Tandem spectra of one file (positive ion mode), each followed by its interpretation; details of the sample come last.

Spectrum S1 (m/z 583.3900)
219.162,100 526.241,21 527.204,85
Tentative composition C33H51N4O5+. Another ion of the same compound would help confirm this. Some main peaks are unassigned, so the spectrum may be mixed. Observed at 1727 s.

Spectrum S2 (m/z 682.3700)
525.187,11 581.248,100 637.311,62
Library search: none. Tentative formulas, best first: C31H56NO15+ (89% of fragment height). Losses from the precursor: C2H7N to 637.311. Observed at 1729 s.

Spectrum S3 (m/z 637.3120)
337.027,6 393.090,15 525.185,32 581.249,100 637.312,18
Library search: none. Tentative formulas, best first: C29H49O15+ (100% of fragment height). Losses from the precursor: C4H8 to 581.249. Observed at 1735 s.

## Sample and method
Source: Mus musculus
MS platform: LTQ Orbitrap Velos
Preparation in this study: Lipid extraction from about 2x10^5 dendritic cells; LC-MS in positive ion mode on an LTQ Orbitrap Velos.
Treatment: untreated
Time: 0 h
Material: dendritic cells
Method: lipidomics, positive mode, LTQ Orbitrap Velos
Dataset: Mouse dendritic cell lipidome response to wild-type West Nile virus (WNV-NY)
Tags: omics, proteomics, West Nile virus
Accession: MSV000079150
